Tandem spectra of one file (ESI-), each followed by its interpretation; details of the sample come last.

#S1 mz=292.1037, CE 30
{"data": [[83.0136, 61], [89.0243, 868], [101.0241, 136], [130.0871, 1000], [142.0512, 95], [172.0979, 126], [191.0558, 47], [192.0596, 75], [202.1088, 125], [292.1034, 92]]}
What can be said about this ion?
Mass differences fit C8H13NO5 to 89.0243. [M-H]- of C11H19NO8; a weak lead is N-Acetylmuramic Acid, CC(=O)NC1C(O)OC(CO)C(O)C1OC(C)C(=O)O or something close to it. Estimated probability 0.64. The spectrum may be mixed. It comes off at 1.5 min.
Ranked candidates for C11H19NO8 [M-H]-: N-Acetylmuramic Acid, CC(=O)NC1C(O)OC(CO)C(O)C1OC(C)C(=O)O: 0.72 | CC(=O)OC1OC(CO)C(O)C(OC(C)C(=O)O)C1N: 0.08 | CC(=O)NC1C(O)OC(CO)C(O)C1OCCC(=O)O: 0.03 | CC(=O)NC1C(O)OC(CO)C(O)C1OC(=O)C(C)O: 0.03 | something else: 0.14

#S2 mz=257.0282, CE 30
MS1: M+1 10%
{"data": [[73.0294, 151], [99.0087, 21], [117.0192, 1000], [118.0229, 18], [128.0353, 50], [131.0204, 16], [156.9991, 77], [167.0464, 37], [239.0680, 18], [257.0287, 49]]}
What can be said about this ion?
C8H10NaO8-; most likely C8H12O8 as [M+Na-2H]-. No structure assigned. This ion alone may not settle the call. Estimated probability 0.83. It comes off at 1.4 min.

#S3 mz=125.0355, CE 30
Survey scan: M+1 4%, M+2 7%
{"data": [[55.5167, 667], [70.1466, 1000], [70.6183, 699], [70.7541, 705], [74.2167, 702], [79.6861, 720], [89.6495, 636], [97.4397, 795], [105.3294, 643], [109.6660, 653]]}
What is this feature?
Best ion formula, uncertain: C5H5N2O2-. This scan alone may not settle the call. Much of the strong signal is not assigned to this ion. It comes off at 1.5 min.

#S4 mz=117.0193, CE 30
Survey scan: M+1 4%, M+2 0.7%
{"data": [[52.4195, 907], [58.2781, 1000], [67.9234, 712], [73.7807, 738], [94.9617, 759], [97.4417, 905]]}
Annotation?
The ion is C4H5O4-. This ion alone may not settle the call. Much of the strong signal is not assigned to this ion. It comes off at 1.4 min.

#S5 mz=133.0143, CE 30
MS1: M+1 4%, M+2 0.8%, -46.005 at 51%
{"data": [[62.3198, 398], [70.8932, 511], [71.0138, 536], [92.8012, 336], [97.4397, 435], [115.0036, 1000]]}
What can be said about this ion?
Mass differences fit H2O to 115.0036. The ion is C4H5O5-. Much of the strong signal is not assigned to this ion. It comes off at 1.1 min.

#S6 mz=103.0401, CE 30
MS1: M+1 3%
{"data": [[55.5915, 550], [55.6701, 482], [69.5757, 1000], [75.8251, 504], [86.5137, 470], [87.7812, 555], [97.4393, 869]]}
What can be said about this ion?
Best ion formula, uncertain: C4H7O3-. This scan alone may not settle the call. Much of the strong signal is not assigned to this ion. It comes off at 1.4 min.

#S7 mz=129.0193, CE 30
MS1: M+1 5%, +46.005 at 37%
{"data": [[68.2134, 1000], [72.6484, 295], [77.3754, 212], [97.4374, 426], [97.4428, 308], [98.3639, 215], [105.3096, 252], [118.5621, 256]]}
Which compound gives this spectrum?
The ion is C5H5O4-. This ion alone may not settle the call. Much of the strong signal is not assigned to this ion. It comes off at 1.4 min.

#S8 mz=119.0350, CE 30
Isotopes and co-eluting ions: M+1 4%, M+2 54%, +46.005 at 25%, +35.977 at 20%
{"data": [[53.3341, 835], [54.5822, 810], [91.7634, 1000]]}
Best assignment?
Best ion formula, uncertain: C4H7O4-. This scan alone may not settle the call. Much of the strong signal is not assigned to this ion. It comes off at 1.1 min.

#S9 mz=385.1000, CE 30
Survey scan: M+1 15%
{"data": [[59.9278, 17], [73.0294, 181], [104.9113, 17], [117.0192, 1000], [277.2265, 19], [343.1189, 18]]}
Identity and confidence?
Best ion formula, uncertain: C13H21O13-. Estimated probability 0.51. It comes off at 1.5 min.
Ranked candidates for C12H20O11 [M+HCOO]-: 3-ketosucrose, O=C1C(O)C(CO)OC(OC2(CO)OC(CO)C(O)C2O)C1O: 0.29 | O=CC(O)C(O)C(OC1OC(CO)C(O)C(=O)C1O)C(O)CO: 0.03 | something else: 0.68

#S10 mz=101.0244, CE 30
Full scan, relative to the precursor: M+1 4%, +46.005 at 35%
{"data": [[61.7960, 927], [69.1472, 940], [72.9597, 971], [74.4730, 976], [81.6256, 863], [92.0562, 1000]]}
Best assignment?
The ion is C4H5O3-. Possibly formed in the source. Much of the strong signal is not assigned to this ion. It comes off at 1.3 min.

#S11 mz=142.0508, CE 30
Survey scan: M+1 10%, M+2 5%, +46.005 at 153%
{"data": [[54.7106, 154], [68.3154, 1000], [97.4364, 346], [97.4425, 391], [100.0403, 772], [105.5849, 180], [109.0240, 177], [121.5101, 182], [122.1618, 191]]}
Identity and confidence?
Mass differences fit C2H2O to 100.0403. C6H8NO3-; most likely C6H9NO3 as [M-H]-. No structure assigned. Much of the strong signal is not assigned to this ion. It comes off at 1.5 min.

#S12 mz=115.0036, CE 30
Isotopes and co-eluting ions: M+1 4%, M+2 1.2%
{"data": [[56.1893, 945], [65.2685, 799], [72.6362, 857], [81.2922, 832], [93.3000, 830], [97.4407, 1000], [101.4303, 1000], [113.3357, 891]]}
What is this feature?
The ion is C4H3O4-. This scan alone may not settle the call. Much of the strong signal is not assigned to this ion. It comes off at 1.2 min.

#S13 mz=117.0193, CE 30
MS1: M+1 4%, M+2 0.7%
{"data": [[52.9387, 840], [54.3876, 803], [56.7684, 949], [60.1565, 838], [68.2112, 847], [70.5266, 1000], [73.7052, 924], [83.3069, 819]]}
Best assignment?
The ion is C4H5O4-. This scan alone may not settle the call. Much of the strong signal is not assigned to this ion. It comes off at 1.2 min.

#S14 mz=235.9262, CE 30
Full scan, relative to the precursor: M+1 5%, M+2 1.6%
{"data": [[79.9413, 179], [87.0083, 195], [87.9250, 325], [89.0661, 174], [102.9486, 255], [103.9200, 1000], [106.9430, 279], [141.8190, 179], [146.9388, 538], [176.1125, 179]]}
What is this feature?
Likely inorganic or metal-containing ion. Estimated probability 0.80. It comes off at 1.2 min.

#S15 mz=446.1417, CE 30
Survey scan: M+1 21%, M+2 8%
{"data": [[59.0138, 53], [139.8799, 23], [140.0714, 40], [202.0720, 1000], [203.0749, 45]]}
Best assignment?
Formula candidates: C17H24N3O11-, score 0.61; C19H29NO7PS-, score 0.09. Top candidate: [M-H]- of C17H25N3O11. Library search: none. It comes off at 1.3 min.

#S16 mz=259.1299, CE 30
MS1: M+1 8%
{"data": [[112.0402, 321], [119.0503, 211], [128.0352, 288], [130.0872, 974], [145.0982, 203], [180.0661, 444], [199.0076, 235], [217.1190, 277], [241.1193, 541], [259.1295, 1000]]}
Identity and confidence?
Mass differences fit H2O to 241.1193, C2H2O to 217.1190, C5H7NO3 to 130.0872. C11H19N2O5-; most likely C11H20N2O5 as [M-H]-. No structure assigned. Likely class: Carboxylic acids and derivatives. This scan alone may not settle the call. Estimated probability 0.91. It comes off at 1.5 min.
Ranked candidates for C11H20N2O5 [M-H]-: Glu-Leu, CC(C)CC(NC(=O)C(N)CCC(=O)O)C(=O)O: 0.11 | gamma-Glutamylleucine, CC(C)CC(NC(=O)CCC(N)C(=O)O)C(=O)O: 0.08 | gamma-Glu-Ile, CCC(C)C(NC(=O)CCC(N)C(=O)O)C(=O)O: 0.08 | something else: 0.73

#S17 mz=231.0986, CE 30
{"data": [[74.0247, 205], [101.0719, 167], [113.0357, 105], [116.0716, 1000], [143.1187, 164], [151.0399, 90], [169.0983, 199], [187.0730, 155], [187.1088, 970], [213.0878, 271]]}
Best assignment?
Mass differences fit CO2 to 187.1088. Likely Aspartyl-Valine, CC(C)C(NC(=O)C(N)CC(=O)O)C(=O)O or a close isomer (C9H16N2O5, [M-H]-). Estimated probability 0.70. The spectrum may be mixed. It comes off at 1.5 min.
Ranked candidates for C9H16N2O5 [M-H]-: Aspartyl-Valine, CC(C)C(NC(=O)C(N)CC(=O)O)C(=O)O: 0.70 | something else: 0.30

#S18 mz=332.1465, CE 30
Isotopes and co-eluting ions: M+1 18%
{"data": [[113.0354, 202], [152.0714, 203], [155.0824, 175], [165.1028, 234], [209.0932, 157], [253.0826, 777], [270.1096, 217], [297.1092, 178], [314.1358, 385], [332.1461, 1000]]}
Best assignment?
Mass differences fit H2O to 314.1358, H2O + NH3 to 297.1092. [M-H]- of C13H23N3O7; a weak lead is Asp-Val-Thr, CC(C)C(NC(=O)C(N)CC(=O)O)C(=O)NC(C(=O)O)C(C)O or something close to it. Likely class: Polypeptides. Estimated probability 0.64. It comes off at 1.5 min.
Ranked candidates for C13H23N3O7 [M-H]-: Asp-Val-Thr, CC(C)C(NC(=O)C(N)CC(=O)O)C(=O)NC(C(=O)O)C(C)O: 0.64 | CCCC(NC(=O)C(N)CC(=O)O)C(=O)NC(C(=O)O)C(C)O (in silico): 0.03 | something else: 0.33

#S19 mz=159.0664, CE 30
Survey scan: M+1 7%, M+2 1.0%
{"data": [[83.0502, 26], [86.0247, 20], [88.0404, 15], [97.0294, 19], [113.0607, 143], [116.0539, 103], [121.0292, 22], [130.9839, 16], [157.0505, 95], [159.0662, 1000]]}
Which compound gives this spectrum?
Mass differences fit CH2O2 to 113.0607. The ion is C7H11O4-. It comes off at 1.3 min.

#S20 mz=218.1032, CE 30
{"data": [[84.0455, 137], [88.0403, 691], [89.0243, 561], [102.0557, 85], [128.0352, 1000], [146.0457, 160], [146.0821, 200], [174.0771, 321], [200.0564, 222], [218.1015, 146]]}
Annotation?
[M-H]- of C9H17NO5; best candidate, uncertain: pantothenic acid, CC(C)(CO)C(O)C(=O)NCCC(=O)O. Likely class: Organooxygen compounds. Estimated probability 0.57. The spectrum may be mixed. It comes off at 1.5 min.
Ranked candidates for C9H17NO5 [M-H]-: pantothenic acid, CC(C)(CO)C(O)C(=O)NCCC(=O)O: 0.57 | something else: 0.43

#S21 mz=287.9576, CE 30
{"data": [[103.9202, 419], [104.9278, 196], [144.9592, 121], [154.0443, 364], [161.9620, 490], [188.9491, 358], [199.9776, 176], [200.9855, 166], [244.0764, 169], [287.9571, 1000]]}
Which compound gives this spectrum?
Likely inorganic or metal-containing ion. Estimated probability 0.80. It comes off at 1.5 min.

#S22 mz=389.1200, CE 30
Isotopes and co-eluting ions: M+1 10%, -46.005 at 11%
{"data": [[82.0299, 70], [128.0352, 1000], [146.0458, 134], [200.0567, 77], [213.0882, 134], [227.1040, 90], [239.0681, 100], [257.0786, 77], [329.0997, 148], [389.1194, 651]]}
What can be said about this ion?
Mass differences fit C2H4O2 to 329.0997, C6H8O6 to 213.0882. Best ion formula, uncertain: C15H21N2O10-. Estimated probability 0.65. It comes off at 1.4 min.

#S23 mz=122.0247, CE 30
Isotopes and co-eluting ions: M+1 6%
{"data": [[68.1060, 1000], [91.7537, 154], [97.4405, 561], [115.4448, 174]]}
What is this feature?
Best ion formula, uncertain: C6H4NO2-. This scan alone may not settle the call. Much of the strong signal is not assigned to this ion. It comes off at 1.3 min.

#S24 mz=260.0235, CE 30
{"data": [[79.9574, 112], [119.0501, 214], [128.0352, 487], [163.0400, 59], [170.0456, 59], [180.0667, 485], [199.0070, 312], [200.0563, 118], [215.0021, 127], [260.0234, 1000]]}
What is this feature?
Mass differences fit SO3 to 180.0667. [M-H]- of C9H11NO6S; best candidate, uncertain: tyrosine O-sulfate, NC(Cc1ccc(OS(=O)(=O)O)cc1)C(=O)O. Estimated probability 0.64. The spectrum may be mixed. It comes off at 1.4 min.
Ranked candidates for C9H11NO6S [M-H]-: tyrosine O-sulfate, NC(Cc1ccc(OS(=O)(=O)O)cc1)C(=O)O: 0.64 | something else: 0.36

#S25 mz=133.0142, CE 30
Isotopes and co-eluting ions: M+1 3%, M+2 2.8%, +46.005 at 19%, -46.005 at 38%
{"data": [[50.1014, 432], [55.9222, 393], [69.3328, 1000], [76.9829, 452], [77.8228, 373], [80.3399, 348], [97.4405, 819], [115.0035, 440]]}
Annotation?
Mass differences fit H2O to 115.0035. The ion is C4H5O5-. Much of the strong signal is not assigned to this ion. It comes off at 1.4 min.

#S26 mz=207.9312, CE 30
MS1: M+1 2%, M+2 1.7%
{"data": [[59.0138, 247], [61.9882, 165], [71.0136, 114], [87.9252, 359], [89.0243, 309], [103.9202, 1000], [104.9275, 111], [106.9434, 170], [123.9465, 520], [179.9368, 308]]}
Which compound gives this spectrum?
Likely inorganic or metal-containing ion. Estimated probability 0.80. It comes off at 1.1 min.

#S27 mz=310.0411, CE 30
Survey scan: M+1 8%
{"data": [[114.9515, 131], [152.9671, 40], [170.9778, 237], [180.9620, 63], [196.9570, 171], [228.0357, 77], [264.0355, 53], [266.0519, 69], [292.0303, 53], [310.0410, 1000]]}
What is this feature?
Likely inorganic or metal-containing ion. Estimated probability 0.80. It comes off at 1.5 min.

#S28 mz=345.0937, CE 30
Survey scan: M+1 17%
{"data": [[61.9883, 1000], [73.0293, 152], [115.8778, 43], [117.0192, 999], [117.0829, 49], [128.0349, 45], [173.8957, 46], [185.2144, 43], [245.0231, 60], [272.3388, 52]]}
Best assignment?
Best ion formula, uncertain: C11H16F3N2O7-. This ion alone may not settle the call. Estimated probability 0.89. It comes off at 1.5 min.

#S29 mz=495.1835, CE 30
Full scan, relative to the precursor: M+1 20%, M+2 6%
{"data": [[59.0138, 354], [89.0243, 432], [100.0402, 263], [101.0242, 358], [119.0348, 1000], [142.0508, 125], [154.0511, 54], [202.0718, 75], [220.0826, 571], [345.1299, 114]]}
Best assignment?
[M-H]- of C19H32N2O13; best candidate, uncertain: (NAG)(NAM)-None, CC(=O)NC1C(OC2C(CO)OC(O)C(NC(C)=O)C2OC(C)C(=O)O)OC(CO)C(O)C1O. Likely class: Organooxygen compounds. Estimated probability 0.55. It comes off at 1.4 min.
Ranked candidates for C19H32N2O13 [M-H]-: (NAG)(NAM)-None, CC(=O)NC1C(OC2C(CO)OC(O)C(NC(C)=O)C2OC(C)C(=O)O)OC(CO)C(O)C1O: 0.55 | CC(=O)NC(C=O)C(OC(C)C(=O)O)C(OC1OC(CO)C(O)C(O)C1NC(C)=O)C(O)CO: 0.06 | CC(=O)NC1C(OC2C(O)C(CO)OC(OC(C=O)CO)C2NC(C)=O)OC(CO)C(O)C1O: 0.04 | CCOC(=O)CC(=O)NC1C(O)OC(CO)C(OC2OC(CO)C(O)C(O)C2NC(C)=O)C1O: 0.03 | CC(=O)NC1C(O)OC(CO)C(O)C1OC(C)(C(=O)O)C1OC(CO)C(O)C(O)C1NC(C)=O: 0.03 | something else: 0.29

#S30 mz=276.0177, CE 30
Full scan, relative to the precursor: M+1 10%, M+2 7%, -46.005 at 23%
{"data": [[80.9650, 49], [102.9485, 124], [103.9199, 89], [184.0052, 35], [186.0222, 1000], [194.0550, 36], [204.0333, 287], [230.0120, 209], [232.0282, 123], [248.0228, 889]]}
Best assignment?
Mass differences fit CO to 248.0228, CO2 to 232.0282, CH2O2 to 230.0120. Best ion formula, uncertain: C9H10NO7S-. Estimated probability 0.67. It comes off at 1.6 min.

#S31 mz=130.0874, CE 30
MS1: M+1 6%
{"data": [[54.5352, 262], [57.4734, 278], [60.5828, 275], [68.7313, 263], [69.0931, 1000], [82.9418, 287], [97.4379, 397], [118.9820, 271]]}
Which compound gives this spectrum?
The ion is C6H12NO2-. Possibly formed in the source. Much of the strong signal is not assigned to this ion. It comes off at 1.4 min.

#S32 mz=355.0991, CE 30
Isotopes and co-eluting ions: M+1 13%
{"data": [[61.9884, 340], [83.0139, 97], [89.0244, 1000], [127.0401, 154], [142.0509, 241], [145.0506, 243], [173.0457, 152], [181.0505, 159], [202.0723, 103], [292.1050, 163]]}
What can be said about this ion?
Formula candidates: C11H19N2O11-, score 0.81. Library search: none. It comes off at 1.5 min.

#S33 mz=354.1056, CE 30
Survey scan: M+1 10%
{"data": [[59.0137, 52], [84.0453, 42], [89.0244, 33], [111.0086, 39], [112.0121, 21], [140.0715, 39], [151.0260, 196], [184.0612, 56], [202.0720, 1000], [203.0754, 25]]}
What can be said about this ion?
Mass differences fit C8H13NO5 to 151.0260. Formula: undetermined. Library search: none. It comes off at 1.3 min.

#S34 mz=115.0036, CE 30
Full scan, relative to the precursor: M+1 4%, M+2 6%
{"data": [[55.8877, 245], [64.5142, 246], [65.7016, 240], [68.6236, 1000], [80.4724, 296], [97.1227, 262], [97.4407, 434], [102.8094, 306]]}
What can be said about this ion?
The ion is C4H3O4-. This scan alone may not settle the call. Much of the strong signal is not assigned to this ion. It comes off at 1.5 min.

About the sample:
MS platform: Thermo Scientific Q Exactive Plus
Accession: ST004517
